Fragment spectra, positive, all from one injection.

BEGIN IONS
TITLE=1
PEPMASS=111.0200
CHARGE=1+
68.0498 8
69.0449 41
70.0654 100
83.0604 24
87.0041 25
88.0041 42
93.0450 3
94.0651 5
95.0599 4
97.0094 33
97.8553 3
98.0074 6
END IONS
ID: No confident formula. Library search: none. It comes off at 2.9 min.

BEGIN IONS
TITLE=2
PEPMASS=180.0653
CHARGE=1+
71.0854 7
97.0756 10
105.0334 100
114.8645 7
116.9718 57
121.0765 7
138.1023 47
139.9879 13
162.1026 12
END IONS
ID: The ion is C9H10NO3+. It comes off at 3.0 min.

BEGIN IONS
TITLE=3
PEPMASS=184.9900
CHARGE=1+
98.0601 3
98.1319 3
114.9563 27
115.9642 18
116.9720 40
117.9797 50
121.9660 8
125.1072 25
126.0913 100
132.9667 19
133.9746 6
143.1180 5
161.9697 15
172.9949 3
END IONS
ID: Likely inorganic or metal-containing ion. Confidence 0.80. It comes off at 3.0 min.

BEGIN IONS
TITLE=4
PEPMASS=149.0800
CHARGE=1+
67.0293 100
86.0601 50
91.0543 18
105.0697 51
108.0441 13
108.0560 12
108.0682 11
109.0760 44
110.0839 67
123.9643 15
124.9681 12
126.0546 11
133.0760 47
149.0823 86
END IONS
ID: Likely formula C7H8N4 ([M+H]+, ion C7H9N4+). It comes off at 3.0 min.

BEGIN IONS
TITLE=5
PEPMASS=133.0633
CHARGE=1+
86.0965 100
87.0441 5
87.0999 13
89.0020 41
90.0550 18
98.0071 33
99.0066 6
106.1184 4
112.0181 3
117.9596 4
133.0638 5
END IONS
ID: No confident formula. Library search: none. It comes off at 3.0 min.

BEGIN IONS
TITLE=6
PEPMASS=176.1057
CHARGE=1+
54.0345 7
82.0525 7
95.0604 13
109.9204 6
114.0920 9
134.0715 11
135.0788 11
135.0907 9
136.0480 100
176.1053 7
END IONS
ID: By mass alone: 114.0920 C6H12NO+, 54.0345 C3H4N+. No confident formula. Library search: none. It comes off at 3.0 min.

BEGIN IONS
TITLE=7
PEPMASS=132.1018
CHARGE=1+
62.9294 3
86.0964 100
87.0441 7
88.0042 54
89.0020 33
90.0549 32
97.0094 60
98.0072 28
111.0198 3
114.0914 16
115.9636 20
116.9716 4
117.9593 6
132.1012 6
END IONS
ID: Likely formula C6H13NO2 ([M+H]+, ion C6H14NO2+). Some main peaks are unassigned, so the spectrum may be mixed. It comes off at 3.1 min.

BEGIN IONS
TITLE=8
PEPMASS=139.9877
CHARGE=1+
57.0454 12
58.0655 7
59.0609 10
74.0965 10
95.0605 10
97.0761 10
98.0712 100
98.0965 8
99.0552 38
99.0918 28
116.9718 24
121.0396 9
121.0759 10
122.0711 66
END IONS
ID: No confident formula. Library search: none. It comes off at 3.2 min.

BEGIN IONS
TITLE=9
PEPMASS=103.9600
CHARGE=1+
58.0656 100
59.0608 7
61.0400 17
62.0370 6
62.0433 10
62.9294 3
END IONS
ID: No confident formula. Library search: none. It comes off at 3.2 min.

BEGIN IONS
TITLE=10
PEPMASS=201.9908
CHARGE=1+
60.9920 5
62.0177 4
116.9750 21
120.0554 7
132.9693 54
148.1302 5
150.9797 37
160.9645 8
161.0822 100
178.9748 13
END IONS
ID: Likely inorganic or metal-containing ion. Confidence 0.80. It comes off at 3.2 min.

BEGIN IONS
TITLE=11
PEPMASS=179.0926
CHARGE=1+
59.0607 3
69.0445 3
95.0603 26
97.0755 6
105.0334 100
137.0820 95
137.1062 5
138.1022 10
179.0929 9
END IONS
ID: Best ion formula, uncertain: C8H11N4O+. Confidence 0.82. It comes off at 3.3 min.
Fragment ions: 179.0929: precursor | 137.0820: C6H9N4+ | 97.0755: C5H9N2+ | 95.0603: C5H7N2+

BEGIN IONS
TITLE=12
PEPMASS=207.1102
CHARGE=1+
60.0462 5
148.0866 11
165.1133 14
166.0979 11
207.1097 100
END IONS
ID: Likely formula C9H16N2O2 ([M+Na]+, ion C9H16N2NaO2+). Another ion of the same compound would help confirm this. Confidence 0.81. It comes off at 3.3 min.

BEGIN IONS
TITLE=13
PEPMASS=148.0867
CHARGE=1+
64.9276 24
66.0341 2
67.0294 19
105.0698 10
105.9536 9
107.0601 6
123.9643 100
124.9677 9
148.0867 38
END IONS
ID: Best ion formula, uncertain: C8H10N3+. Some main peaks are unassigned, so the spectrum may be mixed. It comes off at 3.4 min.

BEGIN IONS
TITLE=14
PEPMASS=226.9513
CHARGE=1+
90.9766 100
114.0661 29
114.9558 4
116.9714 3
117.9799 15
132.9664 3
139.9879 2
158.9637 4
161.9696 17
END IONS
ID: Likely inorganic or metal-containing ion. Confidence 0.80. It comes off at 3.5 min.

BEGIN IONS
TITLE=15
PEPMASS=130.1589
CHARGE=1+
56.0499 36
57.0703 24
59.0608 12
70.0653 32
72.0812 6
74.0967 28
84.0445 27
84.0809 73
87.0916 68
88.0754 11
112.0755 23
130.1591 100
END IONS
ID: The ion is C8H20N+. It comes off at 3.5 min.

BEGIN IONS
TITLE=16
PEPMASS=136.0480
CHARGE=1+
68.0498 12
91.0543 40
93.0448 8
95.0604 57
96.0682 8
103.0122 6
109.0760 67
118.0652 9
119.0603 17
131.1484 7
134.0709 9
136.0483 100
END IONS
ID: By mass alone: 68.0498 C4H6N+. No confident formula. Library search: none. It comes off at 3.6 min.

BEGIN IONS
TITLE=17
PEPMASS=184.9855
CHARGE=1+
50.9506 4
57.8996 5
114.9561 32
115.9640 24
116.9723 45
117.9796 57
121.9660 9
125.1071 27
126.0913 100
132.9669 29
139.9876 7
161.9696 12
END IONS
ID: Likely inorganic or metal-containing ion. Confidence 0.80. It comes off at 3.8 min.

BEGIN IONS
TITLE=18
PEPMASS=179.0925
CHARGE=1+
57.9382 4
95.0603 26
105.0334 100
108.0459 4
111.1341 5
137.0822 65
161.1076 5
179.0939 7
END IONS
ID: Best ion formula, uncertain: C8H11N4O+. Confidence 0.82. It comes off at 3.8 min.
Fragment ions: 179.0939: precursor | 137.0822: C6H9N4+ | 95.0603: C5H7N2+

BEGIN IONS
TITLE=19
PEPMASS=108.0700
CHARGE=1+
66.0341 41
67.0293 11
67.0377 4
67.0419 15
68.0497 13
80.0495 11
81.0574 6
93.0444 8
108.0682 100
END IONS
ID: By mass alone: 80.0495 C5H6N+, 68.0497 C4H6N+, 67.0293 C3H3N2+, 66.0341 C4H4N+. No confident formula. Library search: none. It comes off at 3.8 min.

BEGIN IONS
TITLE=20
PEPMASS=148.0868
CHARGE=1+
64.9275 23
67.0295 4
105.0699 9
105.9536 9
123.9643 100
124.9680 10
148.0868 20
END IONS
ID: Best ion formula, uncertain: C8H10N3+. The call may need more than this one scan. Some main peaks are unassigned, so the spectrum may be mixed. It comes off at 3.9 min.

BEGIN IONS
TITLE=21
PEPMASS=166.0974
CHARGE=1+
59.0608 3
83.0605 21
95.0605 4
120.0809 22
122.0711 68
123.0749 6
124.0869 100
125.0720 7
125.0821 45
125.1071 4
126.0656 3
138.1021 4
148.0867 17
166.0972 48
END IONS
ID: Likely formula C8H11N3O ([M+H]+, ion C8H12N3O+). Confidence 0.88. It comes off at 3.9 min.
Fragment ions: 166.0972: precursor | 148.0867: C8H10N3+ | 124.0869: C6H10N3+ | 122.0711: C6H8N3+ | 95.0605: C5H7N2+ | 83.0605: C4H7N2+
Candidates for C8H11N3O [M+H]+, with the chance of each: N-[(2-methylpyrimidin-4-yl)methyl]acetamide, CC(=O)NCc1ccnc(C)n1 5% | CC(=O)Cc1cnc(C)nc1N (in silico) 5% | Cc1ncc(CCC=O)c(N)n1 (in silico) 3% | none of these 87%

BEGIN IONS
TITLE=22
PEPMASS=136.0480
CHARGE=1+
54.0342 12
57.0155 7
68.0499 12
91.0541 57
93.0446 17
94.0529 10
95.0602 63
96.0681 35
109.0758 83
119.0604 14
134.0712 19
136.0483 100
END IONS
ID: By mass alone: 68.0499 C4H6N+, 54.0342 C3H4N+. No confident formula. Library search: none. It comes off at 4.1 min.

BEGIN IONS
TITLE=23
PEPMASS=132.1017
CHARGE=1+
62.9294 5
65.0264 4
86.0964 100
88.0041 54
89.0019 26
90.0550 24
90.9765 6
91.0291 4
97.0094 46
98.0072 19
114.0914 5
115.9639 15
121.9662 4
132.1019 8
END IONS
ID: Likely formula C6H13NO2 ([M+H]+, ion C6H14NO2+). Some main peaks are unassigned, so the spectrum may be mixed. It comes off at 4.2 min.

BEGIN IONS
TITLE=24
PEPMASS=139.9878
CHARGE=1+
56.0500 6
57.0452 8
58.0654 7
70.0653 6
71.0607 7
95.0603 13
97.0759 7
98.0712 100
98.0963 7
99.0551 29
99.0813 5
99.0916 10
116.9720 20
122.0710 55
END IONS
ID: No confident formula. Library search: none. It comes off at 4.2 min.

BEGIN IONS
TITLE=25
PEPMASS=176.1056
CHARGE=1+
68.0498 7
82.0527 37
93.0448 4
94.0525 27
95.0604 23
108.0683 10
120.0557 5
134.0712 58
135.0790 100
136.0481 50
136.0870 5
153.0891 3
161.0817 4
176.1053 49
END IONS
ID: By mass alone: 136.0870 C7H10N3+, 134.0712 C7H8N3+, 68.0498 C4H6N+. No confident formula. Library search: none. It comes off at 4.2 min.

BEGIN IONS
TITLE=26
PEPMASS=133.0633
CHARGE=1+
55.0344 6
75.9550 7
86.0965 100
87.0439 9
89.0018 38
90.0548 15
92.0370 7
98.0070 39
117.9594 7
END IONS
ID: No confident formula. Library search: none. It comes off at 4.3 min.

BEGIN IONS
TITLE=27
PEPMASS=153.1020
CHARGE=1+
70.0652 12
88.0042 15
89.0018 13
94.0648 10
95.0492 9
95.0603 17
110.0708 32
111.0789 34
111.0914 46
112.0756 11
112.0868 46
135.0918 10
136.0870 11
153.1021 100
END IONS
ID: Best ion formula, uncertain: C8H13N2O+. The call may need more than this one scan. It comes off at 4.5 min.

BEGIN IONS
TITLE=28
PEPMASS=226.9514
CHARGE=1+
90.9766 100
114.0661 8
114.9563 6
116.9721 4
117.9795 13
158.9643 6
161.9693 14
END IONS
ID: Likely inorganic or metal-containing ion. Confidence 0.80. It comes off at 4.5 min.

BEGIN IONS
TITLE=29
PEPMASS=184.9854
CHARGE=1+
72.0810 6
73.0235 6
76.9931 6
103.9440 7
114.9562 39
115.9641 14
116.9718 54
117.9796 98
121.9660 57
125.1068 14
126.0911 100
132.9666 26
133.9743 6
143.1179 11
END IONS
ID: Likely inorganic or metal-containing ion. Confidence 0.80. It comes off at 4.6 min.

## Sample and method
Mass spectrometer: Q Exactive
Sample metadata: method: C18 RP-UHPLC positive mode, Q Exactive; run type: blank
Title: SEED Grants - - Urine
Tags: GNPS, Urine, SEED Grants, Metabolomics
Repository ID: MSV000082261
